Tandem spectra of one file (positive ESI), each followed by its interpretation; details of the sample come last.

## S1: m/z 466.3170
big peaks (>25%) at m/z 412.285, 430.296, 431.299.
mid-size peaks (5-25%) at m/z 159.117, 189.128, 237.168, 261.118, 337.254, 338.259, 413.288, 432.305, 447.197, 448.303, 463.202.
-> [M+H]+ of C26H43NO6; best candidate, uncertain: glycocholic acid, CC(CCC(=O)NCC(=O)O)C1CCC2C3C(O)CC4CC(O)CCC4(C)C3CC(O)C12C. Class: Steroids and steroid derivatives. It comes off at 177 s.
Possible structures for C26H43NO6 [M+H]+ (probability): glycocholic acid, CC(CCC(=O)NCC(=O)O)C1CCC2C3C(O)CC4CC(O)CCC4(C)C3CC(O)C12C (65%) | CC(CCC(=O)NCC(=O)O)C1CCC2C3(O)CCC4CC(O)CCC4(C)C3CC(O)C12C (4%) | not listed (31%)
Peaks: 159.117: C12H15+ | 189.128: C13H17O+ | 237.168: C11H25O5+ | 337.254: C24H33O+ | 412.285: C26H38NO3+ (3 H2O lost) | 430.296: C26H40NO4+ (2 H2O lost) | 448.303: C26H42NO5+ (H2O lost)

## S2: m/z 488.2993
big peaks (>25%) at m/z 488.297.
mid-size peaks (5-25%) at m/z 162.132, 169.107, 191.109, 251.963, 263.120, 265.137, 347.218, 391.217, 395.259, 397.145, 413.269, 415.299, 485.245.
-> Best ion formula, uncertain: C26H43NNaO6+. A better scan would help confirm this. It comes off at 183 s.

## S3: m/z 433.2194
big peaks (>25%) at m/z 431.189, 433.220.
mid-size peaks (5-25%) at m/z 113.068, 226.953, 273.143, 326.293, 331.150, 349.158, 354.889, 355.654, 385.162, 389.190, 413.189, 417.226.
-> Best ion formula, uncertain: C22H34NaO7+. A better scan would help confirm this. It comes off at 214 s.

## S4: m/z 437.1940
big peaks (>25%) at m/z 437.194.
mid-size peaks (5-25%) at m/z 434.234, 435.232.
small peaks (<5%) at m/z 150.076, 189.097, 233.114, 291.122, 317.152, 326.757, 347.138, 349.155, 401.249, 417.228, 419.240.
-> Best ion formula, uncertain: C24H30NaO6+. Another ion of the same compound would help confirm this. It comes off at 226 s.

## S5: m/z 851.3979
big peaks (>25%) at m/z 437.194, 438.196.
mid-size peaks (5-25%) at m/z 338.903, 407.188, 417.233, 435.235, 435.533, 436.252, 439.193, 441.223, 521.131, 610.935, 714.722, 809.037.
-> Best ion formula, uncertain: C48H60NaO12+. A better scan would help confirm this. It comes off at 229 s.
Peaks: 417.233: C17H37O11+

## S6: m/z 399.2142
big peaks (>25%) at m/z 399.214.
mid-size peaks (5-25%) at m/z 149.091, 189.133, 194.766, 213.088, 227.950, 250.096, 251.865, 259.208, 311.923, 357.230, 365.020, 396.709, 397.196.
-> Best ion formula, uncertain: C22H32NaO5+. A better scan would help confirm this. Some main peaks are unassigned, so the spectrum may be mixed. It comes off at 263 s.

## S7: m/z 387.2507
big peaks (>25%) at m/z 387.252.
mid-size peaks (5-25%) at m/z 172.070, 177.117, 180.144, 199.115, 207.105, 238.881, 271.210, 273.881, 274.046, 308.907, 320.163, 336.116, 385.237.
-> Ion formula C22H36NaO4+; adduct and structure open. A better scan would help confirm this. It comes off at 310 s.

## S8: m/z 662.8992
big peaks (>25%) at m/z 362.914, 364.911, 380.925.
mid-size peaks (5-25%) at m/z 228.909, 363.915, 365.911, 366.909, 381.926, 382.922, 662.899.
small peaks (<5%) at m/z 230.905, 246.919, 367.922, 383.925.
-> Likely inorganic or metal-containing ion. It comes off at 357 s.

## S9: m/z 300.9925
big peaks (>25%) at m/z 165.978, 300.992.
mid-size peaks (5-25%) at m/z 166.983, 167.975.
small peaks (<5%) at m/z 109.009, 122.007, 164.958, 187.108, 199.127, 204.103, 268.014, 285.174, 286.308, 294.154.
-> C14H9N2S3+; most likely C14H8N2S3 as [M+H]+. No structure assigned. It comes off at 357 s.
Peaks: 109.009: C6H5S+ | 122.007: C6H4NS+ | 165.978: C7H4NS2+ | 300.992: C14H9N2S3+ (precursor)

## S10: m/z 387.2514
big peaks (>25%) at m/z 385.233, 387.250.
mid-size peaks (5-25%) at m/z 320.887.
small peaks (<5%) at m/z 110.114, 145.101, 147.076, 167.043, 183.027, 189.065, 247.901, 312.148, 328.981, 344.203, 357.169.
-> Best ion formula, uncertain: C24H35O4+. A better scan would help confirm this. It comes off at 364 s.

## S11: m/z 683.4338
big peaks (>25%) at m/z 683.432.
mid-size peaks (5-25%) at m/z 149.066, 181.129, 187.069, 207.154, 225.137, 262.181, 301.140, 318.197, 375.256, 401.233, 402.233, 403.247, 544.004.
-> Best ion formula, uncertain: C35H64NaO11+. Another ion of the same compound would help confirm this. It comes off at 368 s.

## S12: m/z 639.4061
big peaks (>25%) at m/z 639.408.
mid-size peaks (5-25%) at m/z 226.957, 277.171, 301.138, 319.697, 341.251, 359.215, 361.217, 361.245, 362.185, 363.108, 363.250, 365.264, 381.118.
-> Best ion formula, uncertain: C33H60NaO10+. Another ion of the same compound would help confirm this. It comes off at 370 s.

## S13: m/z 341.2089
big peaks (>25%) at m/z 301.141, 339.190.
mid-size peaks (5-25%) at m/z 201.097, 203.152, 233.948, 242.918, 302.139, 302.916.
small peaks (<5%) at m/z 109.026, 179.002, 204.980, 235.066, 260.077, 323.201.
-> Ion formula C20H30NaO3+; adduct and structure open. Another ion of the same compound would help confirm this. Some main peaks are unassigned, so the spectrum may be mixed. It comes off at 370 s.

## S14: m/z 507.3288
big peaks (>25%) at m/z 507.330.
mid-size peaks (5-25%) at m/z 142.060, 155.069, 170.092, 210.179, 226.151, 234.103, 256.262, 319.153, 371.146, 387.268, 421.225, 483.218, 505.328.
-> Best ion formula, uncertain: C29H47O7+. A better scan would help confirm this. It comes off at 377 s.

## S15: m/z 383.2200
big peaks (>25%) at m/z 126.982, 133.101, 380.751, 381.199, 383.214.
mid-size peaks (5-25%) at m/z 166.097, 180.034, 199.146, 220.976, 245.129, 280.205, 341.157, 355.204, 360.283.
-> Ion formula C22H32NaO4+; adduct and structure open. A better scan would help confirm this. Some main peaks are unassigned, so the spectrum may be mixed. It comes off at 388 s.

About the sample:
Sample origin: Cyanobacteria
Acquired on: maXis
Preparation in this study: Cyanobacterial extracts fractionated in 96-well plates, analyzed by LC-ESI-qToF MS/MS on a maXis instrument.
Sample metadata: method: LC-ESI-qToF MS/MS, maXis
Data set: Cyanobacteria
